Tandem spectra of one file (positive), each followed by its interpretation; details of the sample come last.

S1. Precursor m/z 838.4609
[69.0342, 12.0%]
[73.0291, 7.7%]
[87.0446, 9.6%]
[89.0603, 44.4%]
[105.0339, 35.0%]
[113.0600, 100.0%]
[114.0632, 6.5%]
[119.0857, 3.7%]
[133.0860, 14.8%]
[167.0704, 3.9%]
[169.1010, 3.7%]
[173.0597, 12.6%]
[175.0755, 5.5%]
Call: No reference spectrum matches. No formula scored well. Low-mass fragments fit 89.0603 C4H9O2+, 87.0446 C4H7O2+, 73.0291 C3H5O2+. Often a marker: 89.0603 (polyethylene glycol unit); isomers are possible. It comes off at 21.2 min.

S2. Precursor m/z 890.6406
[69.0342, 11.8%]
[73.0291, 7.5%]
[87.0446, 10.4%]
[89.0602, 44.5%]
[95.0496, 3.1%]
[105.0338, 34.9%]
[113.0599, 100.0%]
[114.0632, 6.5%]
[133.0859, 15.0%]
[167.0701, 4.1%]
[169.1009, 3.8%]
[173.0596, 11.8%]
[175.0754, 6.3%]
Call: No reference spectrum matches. No formula scored well. Low-mass fragments fit 89.0602 C4H9O2+, 87.0446 C4H7O2+, 73.0291 C3H5O2+. Often a marker: 89.0602 (polyethylene glycol unit); isomers are possible. It comes off at 21.2 min.

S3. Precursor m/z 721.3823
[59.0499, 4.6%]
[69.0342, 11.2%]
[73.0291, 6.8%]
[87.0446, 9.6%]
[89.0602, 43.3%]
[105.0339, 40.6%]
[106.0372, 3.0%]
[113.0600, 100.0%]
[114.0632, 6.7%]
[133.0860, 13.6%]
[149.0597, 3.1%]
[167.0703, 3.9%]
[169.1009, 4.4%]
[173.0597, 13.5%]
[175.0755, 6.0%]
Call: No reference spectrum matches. Ranked ion formulas (unconfirmed): C38H57O13+ (score 0.21, explains 93%); C35H61O13S+ (score 0.14, explains 93%). Low-mass fragments fit 89.0602 C4H9O2+, 87.0446 C4H7O2+, 73.0291 C3H5O2+. Often a marker: 89.0602 (polyethylene glycol unit); isomers are possible. It comes off at 21.2 min.

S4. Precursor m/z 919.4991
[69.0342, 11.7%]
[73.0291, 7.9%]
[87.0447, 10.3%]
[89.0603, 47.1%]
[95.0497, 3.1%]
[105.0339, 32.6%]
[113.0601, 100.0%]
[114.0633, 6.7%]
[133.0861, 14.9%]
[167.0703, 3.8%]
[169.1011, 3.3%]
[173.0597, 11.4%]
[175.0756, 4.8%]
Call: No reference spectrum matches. No formula scored well. Low-mass fragments fit 89.0603 C4H9O2+, 87.0447 C4H7O2+, 73.0291 C3H5O2+. Often a marker: 89.0603 (polyethylene glycol unit); isomers are possible. It comes off at 21.2 min.

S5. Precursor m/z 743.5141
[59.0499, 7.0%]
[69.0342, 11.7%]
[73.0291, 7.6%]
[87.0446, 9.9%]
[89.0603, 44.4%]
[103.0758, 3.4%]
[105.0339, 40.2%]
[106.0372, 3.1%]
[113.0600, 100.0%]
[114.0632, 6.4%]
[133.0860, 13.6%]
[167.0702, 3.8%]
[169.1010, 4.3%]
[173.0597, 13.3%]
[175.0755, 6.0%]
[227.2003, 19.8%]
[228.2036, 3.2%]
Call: Ion formula probably C37H75O14+. It comes off at 21.2 min.
Candidates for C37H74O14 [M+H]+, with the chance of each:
CCCCCCCCCCCC(=O)OCCOCCOCCOCCOCCOCCOCCOCCOCCOCCOCCOCCOC: 39%
none of these: 61%
Assigned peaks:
59.0499 C3H7O+
69.0342 C4H5O+
73.0291 C3H5O2+
87.0446 C4H7O2+
89.0603 C4H9O2+
105.0339 C7H5O+
113.0600 C6H9O2+
169.1010 C13H13+
175.0755 C11H11O2+
227.2003 C14H27O2+

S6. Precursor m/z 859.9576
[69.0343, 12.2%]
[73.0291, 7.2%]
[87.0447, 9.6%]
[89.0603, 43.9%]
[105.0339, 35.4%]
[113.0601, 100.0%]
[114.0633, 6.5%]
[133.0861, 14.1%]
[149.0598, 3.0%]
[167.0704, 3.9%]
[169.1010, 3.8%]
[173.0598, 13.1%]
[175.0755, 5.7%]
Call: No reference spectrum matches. No formula scored well. Low-mass fragments fit 89.0603 C4H9O2+, 87.0447 C4H7O2+, 73.0291 C3H5O2+. Often a marker: 89.0603 (polyethylene glycol unit); isomers are possible. It comes off at 21.2 min.

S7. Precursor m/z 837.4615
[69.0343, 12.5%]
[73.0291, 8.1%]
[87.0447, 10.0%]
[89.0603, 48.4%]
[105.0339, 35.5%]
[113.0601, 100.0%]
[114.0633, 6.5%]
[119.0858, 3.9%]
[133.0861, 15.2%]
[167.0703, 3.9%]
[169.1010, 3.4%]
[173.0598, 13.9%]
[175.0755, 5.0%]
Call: Ion formula probably C44H69O15+. It comes off at 21.1 min.
Assigned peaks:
69.0343 C4H5O+
73.0291 C3H5O2+
87.0447 C4H7O2+
89.0603 C4H9O2+
105.0339 C7H5O+
113.0601 C6H9O2+
175.0755 C11H11O2+

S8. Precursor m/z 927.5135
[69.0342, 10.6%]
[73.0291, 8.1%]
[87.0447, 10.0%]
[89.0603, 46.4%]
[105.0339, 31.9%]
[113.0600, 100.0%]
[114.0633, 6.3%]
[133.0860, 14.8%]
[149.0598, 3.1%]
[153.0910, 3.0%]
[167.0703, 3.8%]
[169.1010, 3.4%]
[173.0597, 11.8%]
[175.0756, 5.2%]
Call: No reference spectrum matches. No formula scored well. Low-mass fragments fit 89.0603 C4H9O2+, 87.0447 C4H7O2+, 73.0291 C3H5O2+. Often a marker: 89.0603 (polyethylene glycol unit); isomers are possible. It comes off at 21.2 min.

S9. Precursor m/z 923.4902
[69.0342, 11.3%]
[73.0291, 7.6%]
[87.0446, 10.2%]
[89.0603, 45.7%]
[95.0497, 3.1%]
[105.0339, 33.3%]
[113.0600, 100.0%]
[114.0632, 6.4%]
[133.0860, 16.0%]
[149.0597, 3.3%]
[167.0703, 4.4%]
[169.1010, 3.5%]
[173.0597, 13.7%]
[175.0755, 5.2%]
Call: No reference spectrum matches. No formula scored well. Low-mass fragments fit 89.0603 C4H9O2+, 87.0446 C4H7O2+, 73.0291 C3H5O2+. Often a marker: 89.0603 (polyethylene glycol unit); isomers are possible. It comes off at 21.2 min.

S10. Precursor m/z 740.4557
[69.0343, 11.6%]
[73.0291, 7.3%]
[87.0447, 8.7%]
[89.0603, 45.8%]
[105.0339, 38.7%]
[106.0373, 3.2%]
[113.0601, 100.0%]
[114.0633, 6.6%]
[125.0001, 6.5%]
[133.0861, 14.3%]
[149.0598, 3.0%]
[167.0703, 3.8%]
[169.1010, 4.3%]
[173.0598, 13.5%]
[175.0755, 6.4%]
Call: Ion formula probably C34H71KNO13+. This ion alone may not settle the call. It comes off at 21.2 min.
Assigned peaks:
69.0343 C4H5O+
73.0291 C3H5O2+
87.0447 C4H7O2+
89.0603 C4H9O2+
105.0339 C7H5O+
113.0601 C6H9O2+
125.0001 C4H6KO2+
175.0755 C11H11O2+

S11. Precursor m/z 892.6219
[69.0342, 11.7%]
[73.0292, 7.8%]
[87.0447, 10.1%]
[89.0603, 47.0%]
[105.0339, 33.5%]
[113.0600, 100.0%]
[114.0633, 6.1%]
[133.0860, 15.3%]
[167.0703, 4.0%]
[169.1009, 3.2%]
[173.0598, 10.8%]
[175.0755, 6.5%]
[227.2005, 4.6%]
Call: [M+NH4]+ of C43H86O17; a weak lead is CCCCCCCCCCCC(=O)OCCOCCOCCOCCOCCOCCOCCOCCOCCOCCOCCOCCOCCOCCOCCOC or something close to it. It comes off at 21.2 min.
Candidates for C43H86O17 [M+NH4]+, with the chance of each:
CCCCCCCCCCCC(=O)OCCOCCOCCOCCOCCOCCOCCOCCOCCOCCOCCOCCOCCOCCOCCOC: 40%
none of these: 60%
Assigned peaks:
69.0342 C4H5O+
73.0292 C3H5O2+
87.0447 C4H7O2+
89.0603 C4H9O2+
105.0339 C7H5O+
113.0600 C6H9O2+
175.0755 C11H11O2+
227.2005 C14H27O2+

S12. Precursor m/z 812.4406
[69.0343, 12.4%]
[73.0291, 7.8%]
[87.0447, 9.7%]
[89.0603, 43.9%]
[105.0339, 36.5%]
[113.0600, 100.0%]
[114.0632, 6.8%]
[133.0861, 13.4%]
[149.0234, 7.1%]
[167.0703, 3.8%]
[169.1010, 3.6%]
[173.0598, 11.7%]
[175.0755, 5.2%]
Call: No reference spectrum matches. No formula scored well. Low-mass fragments fit 89.0603 C4H9O2+, 87.0447 C4H7O2+, 73.0291 C3H5O2+. Often a marker: 89.0603 (polyethylene glycol unit); isomers are possible. It comes off at 21.2 min.

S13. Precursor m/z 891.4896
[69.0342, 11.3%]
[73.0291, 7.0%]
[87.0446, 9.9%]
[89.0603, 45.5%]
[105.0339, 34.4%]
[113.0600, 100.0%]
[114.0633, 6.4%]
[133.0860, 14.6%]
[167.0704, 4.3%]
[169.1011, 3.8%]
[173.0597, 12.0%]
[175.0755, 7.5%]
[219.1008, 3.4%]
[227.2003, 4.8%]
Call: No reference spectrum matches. No formula scored well. Low-mass fragments fit 89.0603 C4H9O2+, 87.0446 C4H7O2+, 73.0291 C3H5O2+. Often a marker: 89.0603 (polyethylene glycol unit); isomers are possible. It comes off at 21.2 min.

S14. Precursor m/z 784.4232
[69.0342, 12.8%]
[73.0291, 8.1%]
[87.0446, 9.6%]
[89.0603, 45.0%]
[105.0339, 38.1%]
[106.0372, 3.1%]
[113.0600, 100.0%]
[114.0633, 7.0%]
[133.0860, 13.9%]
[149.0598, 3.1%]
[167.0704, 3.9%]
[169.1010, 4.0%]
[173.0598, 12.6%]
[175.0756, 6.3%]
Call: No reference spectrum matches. No formula scored well. Low-mass fragments fit 89.0603 C4H9O2+, 87.0446 C4H7O2+, 73.0291 C3H5O2+. Often a marker: 89.0603 (polyethylene glycol unit); isomers are possible. It comes off at 21.2 min.

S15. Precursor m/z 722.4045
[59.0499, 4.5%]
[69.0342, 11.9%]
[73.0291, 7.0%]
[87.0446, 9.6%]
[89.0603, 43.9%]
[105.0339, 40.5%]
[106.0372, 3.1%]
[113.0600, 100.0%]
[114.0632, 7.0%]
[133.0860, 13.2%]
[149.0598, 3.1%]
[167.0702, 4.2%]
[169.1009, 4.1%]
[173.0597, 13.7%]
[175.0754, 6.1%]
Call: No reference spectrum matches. No formula scored well. Low-mass fragments fit 89.0603 C4H9O2+, 87.0446 C4H7O2+, 73.0291 C3H5O2+. Often a marker: 89.0603 (polyethylene glycol unit); isomers are possible. It comes off at 21.2 min.

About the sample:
Organism: Theonella swinhoei
Instrument: Q Exactive
Study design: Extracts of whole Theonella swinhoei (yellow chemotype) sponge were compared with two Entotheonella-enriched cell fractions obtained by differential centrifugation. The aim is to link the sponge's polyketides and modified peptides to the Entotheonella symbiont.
Strain: yellow chemotype
Data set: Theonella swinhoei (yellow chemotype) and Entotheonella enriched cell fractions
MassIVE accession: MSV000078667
